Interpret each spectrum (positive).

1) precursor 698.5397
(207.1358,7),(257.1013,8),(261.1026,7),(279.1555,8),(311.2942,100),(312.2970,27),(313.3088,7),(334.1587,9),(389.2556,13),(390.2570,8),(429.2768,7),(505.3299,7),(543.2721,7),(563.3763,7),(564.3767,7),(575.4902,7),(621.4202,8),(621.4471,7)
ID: C36H76NO11+; most likely C36H72O11 as [M+NH4]+. No structure assigned. Observed at 540 s.
Assigned peaks: 575.4902 = C33H67O7+ loss of C3H9NO4; 313.3088 = C20H41O2+; 311.2942 = C20H39O2+; 257.1013 = C12H17O6+
Ranked candidates for C36H72O11 [M+NH4]+: CCCCCCCCCCCCCCCCCC(=O)OCCOCCOCCOCCOCCOCCOCCOCCOCCO: 0.38; other: 0.62

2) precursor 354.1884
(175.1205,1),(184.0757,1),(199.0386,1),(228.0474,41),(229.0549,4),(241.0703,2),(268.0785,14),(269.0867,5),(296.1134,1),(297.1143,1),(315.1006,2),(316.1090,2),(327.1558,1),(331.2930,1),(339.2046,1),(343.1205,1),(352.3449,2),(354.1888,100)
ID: Tentative formulas, best first: C22H28NOS+ (score 0.34, explains 47%). Observed at 542 s.

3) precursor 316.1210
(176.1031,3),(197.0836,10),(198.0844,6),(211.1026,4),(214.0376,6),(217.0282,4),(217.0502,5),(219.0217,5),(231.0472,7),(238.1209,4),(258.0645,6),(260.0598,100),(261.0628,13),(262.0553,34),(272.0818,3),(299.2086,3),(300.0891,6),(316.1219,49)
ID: The ion is C17H19ClN3O+. A better scan would help confirm this. Observed at 542 s.

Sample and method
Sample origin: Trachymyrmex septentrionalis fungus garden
Instrument: maXis
Sample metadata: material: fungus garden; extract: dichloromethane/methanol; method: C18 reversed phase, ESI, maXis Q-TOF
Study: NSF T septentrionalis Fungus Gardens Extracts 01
